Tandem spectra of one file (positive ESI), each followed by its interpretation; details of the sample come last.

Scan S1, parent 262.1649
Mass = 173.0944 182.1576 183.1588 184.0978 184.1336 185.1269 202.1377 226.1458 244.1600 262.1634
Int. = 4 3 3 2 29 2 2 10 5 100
assignment = [C12H13O+ loss of H11NO4] - - [C9H14NO3+ loss of C3H10O2] [C10H18NO2+ loss of C2H6O3] - - [C12H20NO3+ loss of 2 H2O] - [precursor]
Interpretation: Ion formula probably C12H24NO5+. A better scan would help confirm this. Observed at 136 s.

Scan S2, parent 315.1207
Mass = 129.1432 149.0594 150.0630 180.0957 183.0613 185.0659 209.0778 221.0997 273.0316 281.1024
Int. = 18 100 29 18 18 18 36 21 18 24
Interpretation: Ion formula probably C18H19O5+. A better scan would help confirm this. Much of the strong signal is not assigned to this ion. Observed at 136 s.

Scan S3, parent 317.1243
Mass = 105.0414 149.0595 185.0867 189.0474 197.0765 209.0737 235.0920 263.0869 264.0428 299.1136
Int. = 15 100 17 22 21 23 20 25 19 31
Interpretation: The ion is C14H21O8+. A better scan would help confirm this. Much of the strong signal is not assigned to this ion. Observed at 138 s.

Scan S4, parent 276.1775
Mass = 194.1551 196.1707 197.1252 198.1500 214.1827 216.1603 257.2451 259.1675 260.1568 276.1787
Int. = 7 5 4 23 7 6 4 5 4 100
assignment = [C12H20NO+ loss of CH6O4] [C12H22NO+ loss of CH4O4] - [C11H20NO2+ loss of C2H6O3] [C12H24NO2+ loss of CH2O3] [C11H22NO3+ loss of C2H4O2] - - - [precursor]
Interpretation: Likely formula C13H25NO5 ([M+H]+, ion C13H26NO5+). A better scan would help confirm this. Observed at 138 s.

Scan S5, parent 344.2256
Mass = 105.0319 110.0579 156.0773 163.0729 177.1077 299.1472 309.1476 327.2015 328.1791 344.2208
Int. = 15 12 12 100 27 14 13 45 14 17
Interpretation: The ion is C14H34NO8+. A better scan would help confirm this. Much of the strong signal is not assigned to this ion. Observed at 139 s.

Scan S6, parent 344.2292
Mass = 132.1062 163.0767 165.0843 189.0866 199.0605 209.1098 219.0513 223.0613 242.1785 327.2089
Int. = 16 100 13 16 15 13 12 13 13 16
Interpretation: Ion formula probably C14H34NO8+. A better scan would help confirm this. Observed at 141 s.

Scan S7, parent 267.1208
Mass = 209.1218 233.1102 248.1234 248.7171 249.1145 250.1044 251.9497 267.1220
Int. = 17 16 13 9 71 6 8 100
assignment = - - - - [C14H17O4+ loss of H2O] - - [precursor]
Interpretation: Ion formula probably C14H19O5+. A better scan would help confirm this. Observed at 144 s.

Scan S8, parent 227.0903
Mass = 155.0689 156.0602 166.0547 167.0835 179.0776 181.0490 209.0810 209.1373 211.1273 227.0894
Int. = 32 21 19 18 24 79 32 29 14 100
assignment = [C8H11O3+ loss of C3H4O2] - - - - [C9H9O4+ loss of C2H6O] [C11H13O4+ loss of H2O] - - [precursor]
Interpretation: Likely formula C11H14O5 ([M+H]+, ion C11H15O5+). Likely class: Organooxygen compounds. A better scan would help confirm this. Observed at 145 s.
Ranked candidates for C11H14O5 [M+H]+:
- COc1cc(C(=O)CCO)cc(OC)c1O 0.30
- 3-hydroxy-1-(2-hydroxy-4,5-dimethoxyphenyl)propan-1-one, COc1cc(O)c(C(=O)CCO)cc1OC 0.13
- 3-hydroxy-1-(3-hydroxy-4,5-dimethoxyphenyl)propan-1-one, COc1cc(C(=O)CCO)cc(O)c1OC 0.05
- 3-hydroxy-1-(2-hydroxy-4,6-dimethoxyphenyl)propan-1-one, COc1cc(O)c(C(=O)CCO)c(OC)c1 0.03
- none of these 0.49

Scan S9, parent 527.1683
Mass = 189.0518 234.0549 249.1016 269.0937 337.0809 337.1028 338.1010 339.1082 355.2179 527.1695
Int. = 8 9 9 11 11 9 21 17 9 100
assignment = [C9H10NaO3+] - - - - - - - - [precursor]
Interpretation: Ion formula probably C22H32NaO13+. This ion alone may not settle the call. Observed at 146 s.

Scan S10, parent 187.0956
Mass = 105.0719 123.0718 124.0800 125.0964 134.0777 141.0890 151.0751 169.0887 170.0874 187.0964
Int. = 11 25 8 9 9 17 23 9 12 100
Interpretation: The ion is C9H15O4+. A better scan would help confirm this. Observed at 146 s.

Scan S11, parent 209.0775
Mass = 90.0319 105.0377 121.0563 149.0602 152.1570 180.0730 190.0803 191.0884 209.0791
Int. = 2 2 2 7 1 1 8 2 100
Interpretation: Ion formula probably C9H14NaO4+. A better scan would help confirm this. Observed at 146 s.

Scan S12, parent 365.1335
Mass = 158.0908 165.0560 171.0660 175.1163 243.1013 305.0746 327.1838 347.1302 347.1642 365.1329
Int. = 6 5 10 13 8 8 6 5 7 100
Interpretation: The ion is C20H22NaO5+. This ion alone may not settle the call. Observed at 147 s.

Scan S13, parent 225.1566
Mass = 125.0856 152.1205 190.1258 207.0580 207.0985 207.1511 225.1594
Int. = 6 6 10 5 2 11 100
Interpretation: The ion is C12H21N2O2+. A better scan would help confirm this. Observed at 147 s.

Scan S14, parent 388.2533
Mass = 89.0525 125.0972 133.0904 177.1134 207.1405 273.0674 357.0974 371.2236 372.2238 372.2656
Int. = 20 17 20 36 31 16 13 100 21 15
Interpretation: Ion formula probably C16H38NO9+. This ion alone may not settle the call. Observed at 148 s.

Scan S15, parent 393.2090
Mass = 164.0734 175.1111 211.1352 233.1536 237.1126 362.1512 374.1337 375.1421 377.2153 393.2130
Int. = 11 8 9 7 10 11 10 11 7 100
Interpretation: The ion is C16H34NaO9+. This ion alone may not settle the call. Observed at 149 s.

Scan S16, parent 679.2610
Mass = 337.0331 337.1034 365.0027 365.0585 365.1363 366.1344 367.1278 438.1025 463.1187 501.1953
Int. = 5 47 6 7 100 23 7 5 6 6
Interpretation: Formula candidates: C33H43O15+ (90% of fragment height). Observed at 150 s.

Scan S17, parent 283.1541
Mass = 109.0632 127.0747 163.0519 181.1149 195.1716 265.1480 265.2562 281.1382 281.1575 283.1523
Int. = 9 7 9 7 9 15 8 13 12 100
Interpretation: Ion formula probably C15H23O5+. A better scan would help confirm this. Observed at 151 s.

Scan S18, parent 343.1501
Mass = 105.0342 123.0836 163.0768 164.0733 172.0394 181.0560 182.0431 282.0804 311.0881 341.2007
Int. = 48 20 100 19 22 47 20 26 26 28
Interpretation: The ion is C20H23O5+. A better scan would help confirm this. Much of the strong signal is not assigned to this ion. Observed at 152 s.

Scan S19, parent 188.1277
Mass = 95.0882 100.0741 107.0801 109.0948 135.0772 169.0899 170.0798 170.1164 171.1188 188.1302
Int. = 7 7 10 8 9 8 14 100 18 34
assignment = - [C5H10NO+ loss of C4H8O2] - - - - - [C9H16NO2+ loss of H2O] - [precursor]
Interpretation: Ion formula probably C9H18NO3+. Observed at 153 s.

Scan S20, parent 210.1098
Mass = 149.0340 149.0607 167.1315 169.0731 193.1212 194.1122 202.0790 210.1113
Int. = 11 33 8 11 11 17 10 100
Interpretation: The ion is C11H16NO3+. A better scan would help confirm this. Observed at 154 s.

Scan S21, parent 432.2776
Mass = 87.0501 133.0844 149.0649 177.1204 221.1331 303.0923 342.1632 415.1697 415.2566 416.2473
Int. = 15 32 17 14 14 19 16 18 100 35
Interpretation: Ion formula probably C18H42NO10+. This ion alone may not settle the call. Observed at 155 s.

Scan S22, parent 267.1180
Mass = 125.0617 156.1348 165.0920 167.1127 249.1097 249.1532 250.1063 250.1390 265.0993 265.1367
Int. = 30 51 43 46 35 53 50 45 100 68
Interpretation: Losses from the precursor: H2O to 249.1097. Observed at 157 s.

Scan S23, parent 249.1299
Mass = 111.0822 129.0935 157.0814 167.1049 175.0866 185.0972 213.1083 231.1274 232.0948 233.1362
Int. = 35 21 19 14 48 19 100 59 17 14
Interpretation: Ion formula probably C11H21O6+. A better scan would help confirm this. Observed at 158 s.

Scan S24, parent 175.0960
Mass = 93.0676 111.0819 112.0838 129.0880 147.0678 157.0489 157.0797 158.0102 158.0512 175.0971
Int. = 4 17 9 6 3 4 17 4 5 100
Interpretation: Ion formula probably C8H15O4+. A better scan would help confirm this. Observed at 159 s.

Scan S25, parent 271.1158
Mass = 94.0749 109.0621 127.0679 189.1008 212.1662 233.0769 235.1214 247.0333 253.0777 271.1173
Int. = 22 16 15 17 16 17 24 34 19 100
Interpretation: The ion is C11H20NaO6+. This ion alone may not settle the call. Observed at 159 s.

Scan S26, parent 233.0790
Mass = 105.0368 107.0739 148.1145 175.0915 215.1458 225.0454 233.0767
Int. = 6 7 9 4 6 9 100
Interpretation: The ion is C11H14NaO4+. This ion alone may not settle the call. Observed at 159 s.

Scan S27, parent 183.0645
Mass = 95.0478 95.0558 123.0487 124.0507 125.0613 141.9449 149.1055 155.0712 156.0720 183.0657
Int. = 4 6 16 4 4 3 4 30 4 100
assignment = [C6H7O+ loss of C3H4O3] - - - [C7H9O2+ loss of C2H2O2] - - [C8H11O3+ loss of CO] - [precursor]
Interpretation: Tentatively Syringaldehyde, COc1cc(C=O)cc(OC)c1O or a related isomer (C9H10O4, [M+H]+). Observed at 160 s.
Ranked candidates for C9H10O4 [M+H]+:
- Syringaldehyde, COc1cc(C=O)cc(OC)c1O 0.42
- none of these 0.58

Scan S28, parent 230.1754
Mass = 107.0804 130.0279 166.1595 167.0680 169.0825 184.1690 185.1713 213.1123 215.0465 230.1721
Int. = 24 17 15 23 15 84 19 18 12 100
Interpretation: Losses from the precursor: CH2O2 to 184.1690, CH2O2 + H2O to 166.1595. Formula candidates: C12H24NO3+ (29% of fragment height). Observed at 161 s.

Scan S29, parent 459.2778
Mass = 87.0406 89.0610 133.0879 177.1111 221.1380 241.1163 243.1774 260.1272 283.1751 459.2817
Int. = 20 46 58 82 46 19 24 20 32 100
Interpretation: The ion is C20H43O11+. A better scan would help confirm this. Observed at 162 s.

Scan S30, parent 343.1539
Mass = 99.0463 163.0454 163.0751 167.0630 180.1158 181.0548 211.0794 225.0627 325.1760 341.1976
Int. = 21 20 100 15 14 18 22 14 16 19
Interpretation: The ion is C20H23O5+. A better scan would help confirm this. Much of the strong signal is not assigned to this ion. Observed at 164 s.

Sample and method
Source: Homo sapiens
Acquired on: maXis
This injection: treatment: decomposition of donor body outdoors; method: reverse phase C18, positive ESI, maXis II; clinical group: deceased; material: skin swab; extract: 80% methanol
Study: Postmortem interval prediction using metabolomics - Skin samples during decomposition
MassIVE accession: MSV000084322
